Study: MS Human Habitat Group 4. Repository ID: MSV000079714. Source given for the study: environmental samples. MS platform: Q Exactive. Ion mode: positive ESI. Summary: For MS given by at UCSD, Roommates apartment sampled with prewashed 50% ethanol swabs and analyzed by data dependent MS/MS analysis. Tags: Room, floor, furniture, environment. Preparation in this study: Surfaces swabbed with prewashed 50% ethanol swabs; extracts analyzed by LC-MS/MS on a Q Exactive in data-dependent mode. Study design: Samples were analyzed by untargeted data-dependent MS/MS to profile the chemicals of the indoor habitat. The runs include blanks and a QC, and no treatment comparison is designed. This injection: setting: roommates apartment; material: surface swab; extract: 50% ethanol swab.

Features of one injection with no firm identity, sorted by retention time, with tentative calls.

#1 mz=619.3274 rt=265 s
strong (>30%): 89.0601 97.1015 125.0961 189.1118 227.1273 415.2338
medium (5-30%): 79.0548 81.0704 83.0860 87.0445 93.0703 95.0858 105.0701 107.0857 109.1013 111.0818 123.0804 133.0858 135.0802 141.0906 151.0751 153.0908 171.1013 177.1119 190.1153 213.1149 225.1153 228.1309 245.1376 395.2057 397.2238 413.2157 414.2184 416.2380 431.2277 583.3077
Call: Small ions: 125.0961 C8H13O+, 123.0804 C8H11O+, 109.1013 C8H13+, 107.0857 C8H11+, 105.0701 C8H9+, 97.1015 C7H13+, 95.0858 C7H11+, 93.0703 C7H9+, 89.0601 C4H9O2+, 87.0445 C4H7O2+, 83.0860 C6H11+, 81.0704 C6H9+, 79.0548 C6H7+. Formula candidates: C37H47O8+, score 0.29.

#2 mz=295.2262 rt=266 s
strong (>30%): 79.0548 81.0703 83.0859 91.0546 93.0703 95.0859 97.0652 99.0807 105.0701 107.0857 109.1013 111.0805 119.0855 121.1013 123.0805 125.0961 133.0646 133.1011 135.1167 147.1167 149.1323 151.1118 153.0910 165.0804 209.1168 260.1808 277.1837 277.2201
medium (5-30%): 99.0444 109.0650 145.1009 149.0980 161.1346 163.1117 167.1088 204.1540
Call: Likely formula C18H30O3 ([M+H]+, ion C18H31O3+).
Peaks:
  209.1168 C12H17O3+
  163.1117 C11H15O+
  153.0910 C9H13O2+
  151.1118 C10H15O+
  149.1323 C11H17+
  147.1167 C11H15+
  145.1009 C11H13+
  135.1167 C10H15+
  133.0646 C9H9O+
  125.0961 C8H13O+
  123.0805 C8H11O+
  121.1013 C9H13+
  119.0855 C9H11+
  111.0805 C7H11O+
  109.1013 C8H13+
  109.0650 C7H9O+
  107.0857 C8H11+
  105.0701 C8H9+
  99.0807 C6H11O+
  99.0444 C5H7O2+
  97.0652 C6H9O+
  95.0859 C7H11+
  93.0703 C7H9+
  91.0546 C7H7+
  83.0859 C6H11+
  81.0703 C6H9+
  79.0548 C6H7+

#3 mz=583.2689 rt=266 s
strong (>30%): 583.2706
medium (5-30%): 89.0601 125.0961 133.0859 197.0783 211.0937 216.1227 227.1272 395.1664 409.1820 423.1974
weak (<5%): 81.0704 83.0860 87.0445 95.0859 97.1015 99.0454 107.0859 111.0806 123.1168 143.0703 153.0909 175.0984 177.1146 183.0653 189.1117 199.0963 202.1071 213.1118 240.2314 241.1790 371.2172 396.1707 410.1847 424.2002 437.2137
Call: Best ion formula, uncertain: C27H44NaO12+.
Peaks:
  583.2706 C27H44NaO12+ precursor
  437.2137 C21H34NaO8+
  423.1974 C20H32NaO8+
  409.1820 C19H30NaO8+
  395.1664 C18H28NaO8+
  241.1790 C14H25O3+
  227.1272 C12H19O4+
  213.1118 C11H17O4+
  211.0937 C9H16NaO4+
  199.0963 C10H15O4+
  197.0783 C8H14NaO4+
  189.1117 C9H17O4+
  183.0653 C9H11O4+
  153.0909 C9H13O2+
  143.0703 C7H11O3+
  125.0961 C8H13O+
  123.1168 C9H15+
  111.0806 C7H11O+
  107.0859 C8H11+
  97.1015 C7H13+
  95.0859 C7H11+
  89.0601 C4H9O2+
  87.0445 C4H7O2+
  83.0860 C6H11+
  81.0704 C6H9+

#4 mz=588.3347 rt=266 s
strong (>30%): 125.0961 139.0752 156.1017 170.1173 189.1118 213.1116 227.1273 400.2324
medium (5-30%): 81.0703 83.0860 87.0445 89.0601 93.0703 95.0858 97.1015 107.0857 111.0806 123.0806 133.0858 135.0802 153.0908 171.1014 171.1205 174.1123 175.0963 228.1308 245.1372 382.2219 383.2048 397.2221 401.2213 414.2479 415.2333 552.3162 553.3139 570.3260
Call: Best ion formula, uncertain: C29H50NO11+.
Peaks:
  570.3260 C29H48NO10+
  552.3162 C29H46NO9+
  415.2333 C21H35O8+
  414.2479 C21H36NO7+
  400.2324 C20H34NO7+
  397.2221 C21H33O7+
  383.2048 C20H31O7+
  382.2219 C20H32NO6+
  245.1372 C12H21O5+
  227.1273 C12H19O4+
  213.1116 C11H17O4+
  189.1118 C9H17O4+
  175.0963 C8H15O4+
  174.1123 C8H16NO3+
  171.1014 C9H15O3+
  170.1173 C9H16NO2+
  156.1017 C8H14NO2+
  153.0908 C9H13O2+
  139.0752 C8H11O2+
  135.0802 C9H11O+
  125.0961 C8H13O+
  123.0806 C8H11O+
  111.0806 C7H11O+
  107.0857 C8H11+
  97.1015 C7H13+
  95.0858 C7H11+
  93.0703 C7H9+
  89.0601 C4H9O2+
  87.0445 C4H7O2+
  83.0860 C6H11+
  81.0703 C6H9+

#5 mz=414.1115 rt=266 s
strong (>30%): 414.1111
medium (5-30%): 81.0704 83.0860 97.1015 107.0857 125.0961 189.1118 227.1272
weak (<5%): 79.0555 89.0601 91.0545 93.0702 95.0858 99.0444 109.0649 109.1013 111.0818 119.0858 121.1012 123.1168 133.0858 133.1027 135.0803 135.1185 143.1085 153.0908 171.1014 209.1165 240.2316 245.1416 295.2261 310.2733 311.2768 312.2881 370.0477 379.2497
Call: Formula candidates: C20H20N3O5S+, score 0.61. If right, neutral C20H19N3O5S, [M+H]+. Assuming C20H20N3O5S+: fragment formulas: 370.0477 C17H12N3O5S+, 153.0908 C9H13O2+, 135.0803 C9H11O+, 125.0961 C8H13O+, 121.1012 C9H13+, 119.0858 C9H11+, 109.1013 C8H13+, 109.0649 C7H9O+, 107.0857 C8H11+, 99.0444 C5H7O2+, 97.1015 C7H13+, 95.0858 C7H11+, 93.0702 C7H9+, 91.0545 C7H7+, 83.0860 C6H11+, 81.0704 C6H9+.

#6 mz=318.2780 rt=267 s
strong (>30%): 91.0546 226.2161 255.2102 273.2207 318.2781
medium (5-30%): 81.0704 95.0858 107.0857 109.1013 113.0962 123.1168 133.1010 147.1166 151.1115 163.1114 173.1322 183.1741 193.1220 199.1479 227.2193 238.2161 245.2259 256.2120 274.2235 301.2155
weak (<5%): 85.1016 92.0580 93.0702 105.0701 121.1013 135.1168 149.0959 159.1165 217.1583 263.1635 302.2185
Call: Likely formula C21H36NO ([M]+, ion C21H36NO+).
Peaks:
  318.2781 C21H36NO+ precursor
  273.2207 C19H29O+
  255.2102 C19H27+
  245.2259 C18H29+
  238.2161 C15H28NO+
  226.2161 C14H28NO+
  217.1583 C15H21O+
  183.1741 C12H23O+
  173.1322 C13H17+
  163.1114 C11H15O+
  159.1165 C12H15+
  151.1115 C10H15O+
  149.0959 C10H13O+
  147.1166 C11H15+
  135.1168 C10H15+
  123.1168 C9H15+
  121.1013 C9H13+
  113.0962 C7H13O+
  109.1013 C8H13+
  107.0857 C8H11+
  105.0701 C8H9+
  95.0858 C7H11+
  93.0702 C7H9+
  91.0546 C7H7+
  85.1016 C6H13+
  81.0704 C6H9+

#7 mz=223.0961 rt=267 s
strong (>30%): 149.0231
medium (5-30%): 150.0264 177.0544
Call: [M+H]+ of C12H14O4, probably Diethyl phthalate, CCOC(=O)c1ccccc1C(=O)OCC.
Peaks:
  177.0544 C10H9O3+
  149.0231 C8H5O3+
Structure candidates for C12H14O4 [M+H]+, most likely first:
  Diethyl phthalate, CCOC(=O)c1ccccc1C(=O)OCC, p=0.86
  none of these, p=0.14

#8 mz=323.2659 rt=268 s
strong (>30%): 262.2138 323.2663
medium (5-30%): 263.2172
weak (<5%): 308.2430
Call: Best ion formula, uncertain: C17H36N2NaO2+. This ion alone may not settle the call.
Peaks:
  323.2663 C17H36N2NaO2+ precursor
  262.2138 C15H29NNaO+

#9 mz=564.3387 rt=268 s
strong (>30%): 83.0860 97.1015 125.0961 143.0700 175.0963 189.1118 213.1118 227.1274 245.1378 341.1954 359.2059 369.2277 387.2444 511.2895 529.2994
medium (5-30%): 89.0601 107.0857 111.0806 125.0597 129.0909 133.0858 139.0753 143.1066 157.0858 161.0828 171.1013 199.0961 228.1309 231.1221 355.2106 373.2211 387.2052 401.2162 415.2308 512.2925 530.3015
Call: Best ion formula, uncertain: C27H50NO11+.
Peaks:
  529.2994 C27H45O10+
  511.2895 C27H43O9+
  415.2308 C21H35O8+
  401.2162 C20H33O8+
  373.2211 C19H33O7+
  369.2277 C20H33O6+
  359.2059 C18H31O7+
  355.2106 C19H31O6+
  341.1954 C18H29O6+
  245.1378 C12H21O5+
  231.1221 C11H19O5+
  227.1274 C12H19O4+
  213.1118 C11H17O4+
  199.0961 C10H15O4+
  189.1118 C9H17O4+
  175.0963 C8H15O4+
  171.1013 C9H15O3+
  161.0828 C10H11NO+•
  157.0858 C8H13O3+
  143.1066 C8H15O2+
  143.0700 C7H11O3+
  139.0753 C8H11O2+
  129.0909 C7H13O2+
  125.0961 C8H13O+
  125.0597 C7H9O2+
  111.0806 C7H11O+
  107.0857 C8H11+
  97.1015 C7H13+
  89.0601 C4H9O2+
  83.0860 C6H11+

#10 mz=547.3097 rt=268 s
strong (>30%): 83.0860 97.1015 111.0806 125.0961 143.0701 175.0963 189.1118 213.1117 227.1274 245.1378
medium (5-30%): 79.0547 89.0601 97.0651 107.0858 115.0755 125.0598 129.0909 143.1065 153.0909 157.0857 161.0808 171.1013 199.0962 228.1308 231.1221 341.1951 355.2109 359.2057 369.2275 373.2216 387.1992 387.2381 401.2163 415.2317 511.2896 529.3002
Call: Best ion formula, uncertain: C27H47O11+.
Peaks:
  529.3002 C27H45O10+
  511.2896 C27H43O9+
  415.2317 C21H35O8+
  401.2163 C20H33O8+
  387.2381 C20H35O7+
  373.2216 C19H33O7+
  369.2275 C20H33O6+
  359.2057 C18H31O7+
  355.2109 C19H31O6+
  341.1951 C18H29O6+
  245.1378 C12H21O5+
  231.1221 C11H19O5+
  227.1274 C12H19O4+
  213.1117 C11H17O4+
  199.0962 C10H15O4+
  189.1118 C9H17O4+
  175.0963 C8H15O4+
  171.1013 C9H15O3+
  161.0808 C7H13O4+
  157.0857 C8H13O3+
  153.0909 C9H13O2+
  143.1065 C8H15O2+
  143.0701 C7H11O3+
  129.0909 C7H13O2+
  125.0961 C8H13O+
  125.0598 C7H9O2+
  115.0755 C6H11O2+
  111.0806 C7H11O+
  107.0858 C8H11+
  97.1015 C7H13+
  97.0651 C6H9O+
  89.0601 C4H9O2+
  83.0860 C6H11+
  79.0547 C6H7+

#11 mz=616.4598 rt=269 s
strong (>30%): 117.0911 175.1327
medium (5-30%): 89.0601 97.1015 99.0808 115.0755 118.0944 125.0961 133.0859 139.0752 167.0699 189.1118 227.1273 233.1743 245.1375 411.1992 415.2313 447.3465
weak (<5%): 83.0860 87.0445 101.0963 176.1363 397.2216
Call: Tentatively PPG (10), CC(O)COC(C)COC(C)COC(C)COC(C)COC(C)COC(C)COC(C)COC(C)COC(C)CO (C30H62O11, [M+NH4]+).
Peaks:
  245.1375 C12H21O5+
  233.1743 C12H25O4+
  227.1273 C12H19O4+
  189.1118 C9H17O4+
  175.1327 C9H19O3+
  167.0699 C9H11O3+
  139.0752 C8H11O2+
  125.0961 C8H13O+
  117.0911 C6H13O2+
  115.0755 C6H11O2+
  101.0963 C6H13O+
  99.0808 C6H11O+
  97.1015 C7H13+
  89.0601 C4H9O2+
  87.0445 C4H7O2+
  83.0860 C6H11+
Structure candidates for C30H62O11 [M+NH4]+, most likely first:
  PPG (10), CC(O)COC(C)COC(C)COC(C)COC(C)COC(C)COC(C)COC(C)COC(C)COC(C)CO, p=0.65
  CC(O)COC(C)COC(C)COC(C)COC(C)COCC(C)OCC(C)OCC(C)OCC(C)OCC(C)O, p=0.07
  none of these, p=0.28

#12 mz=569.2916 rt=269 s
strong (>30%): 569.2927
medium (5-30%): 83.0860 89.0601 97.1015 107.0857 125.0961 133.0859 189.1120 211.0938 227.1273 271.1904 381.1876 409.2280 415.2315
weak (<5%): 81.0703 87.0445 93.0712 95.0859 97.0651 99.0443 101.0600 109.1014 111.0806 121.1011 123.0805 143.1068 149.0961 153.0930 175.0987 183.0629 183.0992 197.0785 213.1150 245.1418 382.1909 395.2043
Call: Best ion formula, uncertain: C27H46NaO11+.
Peaks:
  569.2927 C27H46NaO11+ precursor
  395.2043 C19H32NaO7+
  381.1876 C18H30NaO7+
  271.1904 C15H27O4+
  227.1273 C12H19O4+
  211.0938 C9H16NaO4+
  197.0785 C8H14NaO4+
  189.1120 C9H17O4+
  183.0992 C8H16NaO3+
  183.0629 C7H12NaO4+
  149.0961 C10H13O+
  143.1068 C8H15O2+
  125.0961 C8H13O+
  123.0805 C8H11O+
  121.1011 C9H13+
  111.0806 C7H11O+
  109.1014 C8H13+
  107.0857 C8H11+
  101.0600 C5H9O2+
  99.0443 C5H7O2+
  97.1015 C7H13+
  97.0651 C6H9O+
  95.0859 C7H11+
  89.0601 C4H9O2+
  87.0445 C4H7O2+
  83.0860 C6H11+
  81.0703 C6H9+

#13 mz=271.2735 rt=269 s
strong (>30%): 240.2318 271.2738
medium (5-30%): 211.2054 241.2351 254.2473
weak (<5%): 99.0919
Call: Tentatively N-[3-(methylamino)propyl]dodecanamide, CCCCCCCCCCCC(=O)NCCCNC or a related isomer (C16H34N2O, [M+H]+).
Peaks:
  271.2738 C16H35N2O+ precursor
  254.2473 C16H32NO+
  240.2318 C15H30NO+
  211.2054 C14H27O+
  99.0919 C5H11N2+
Structure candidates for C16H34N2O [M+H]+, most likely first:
  N-[3-(methylamino)propyl]dodecanamide, CCCCCCCCCCCC(=O)NCCCNC, p=0.64
  none of these, p=0.36

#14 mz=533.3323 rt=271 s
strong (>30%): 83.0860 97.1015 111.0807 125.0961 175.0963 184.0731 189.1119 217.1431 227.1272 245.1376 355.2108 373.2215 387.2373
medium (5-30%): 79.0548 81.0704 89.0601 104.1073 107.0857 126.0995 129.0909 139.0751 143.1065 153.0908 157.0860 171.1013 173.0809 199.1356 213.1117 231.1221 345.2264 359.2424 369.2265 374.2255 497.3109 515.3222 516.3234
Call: Precursor loses H2O to 515.3222, 2 H2O to 497.3109. Small ions: 157.0860 C8H13O3+, 129.0909 C7H13O2+, 125.0961 C8H13O+, 111.0807 C7H11O+, 107.0857 C8H11+, 104.1073 C5H14NO+, 97.1015 C7H13+, 89.0601 C4H9O2+, 83.0860 C6H11+, 81.0704 C6H9+, 79.0548 C6H7+. Formula candidates: C28H45N4O6+, score 0.17.

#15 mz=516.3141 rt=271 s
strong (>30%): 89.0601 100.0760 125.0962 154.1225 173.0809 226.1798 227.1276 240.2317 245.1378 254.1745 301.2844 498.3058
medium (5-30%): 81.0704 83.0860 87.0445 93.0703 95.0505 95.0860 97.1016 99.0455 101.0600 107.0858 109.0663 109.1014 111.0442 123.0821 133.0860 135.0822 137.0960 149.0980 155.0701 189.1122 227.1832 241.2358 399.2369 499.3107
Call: Precursor loses H2O to 498.3058. Formula candidates: C26H46NO9+, score 0.73. If right, neutral C26H45NO9, [M+H]+. Assuming C26H46NO9+: fragments: 498.3058 C26H44NO8+, 399.2369 C21H35O7+, 254.1745 C14H24NO3+, 245.1378 C12H21O5+, 240.2317 C15H30NO+, 227.1276 C12H19O4+, 226.1798 C13H24NO2+, 189.1122 C9H17O4+, 173.0809 C8H13O4+, 155.0701 C8H11O3+, 154.1225 C9H16NO+, 137.0960 C9H13O+, 125.0962 C8H13O+, 111.0442 C6H7O2+, 109.1014 C8H13+, 107.0858 C8H11+, 101.0600 C5H9O2+, 100.0760 C5H10NO+, 97.1016 C7H13+, 95.0860 C7H11+, 93.0703 C7H9+, 89.0601 C4H9O2+, 87.0445 C4H7O2+, 83.0860 C6H11+, 81.0704 C6H9+.

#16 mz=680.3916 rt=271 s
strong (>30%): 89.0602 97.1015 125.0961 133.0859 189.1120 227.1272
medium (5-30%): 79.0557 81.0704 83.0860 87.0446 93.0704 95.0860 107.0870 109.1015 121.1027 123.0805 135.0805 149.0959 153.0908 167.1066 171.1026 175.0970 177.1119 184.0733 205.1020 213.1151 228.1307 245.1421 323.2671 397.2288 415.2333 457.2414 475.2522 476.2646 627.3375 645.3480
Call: Small ions: 135.0805 C9H11O+, 125.0961 C8H13O+, 123.0805 C8H11O+, 109.1015 C8H13+, 97.1015 C7H13+, 95.0860 C7H11+, 93.0704 C7H9+, 89.0602 C4H9O2+, 87.0446 C4H7O2+, 83.0860 C6H11+, 81.0704 C6H9+.
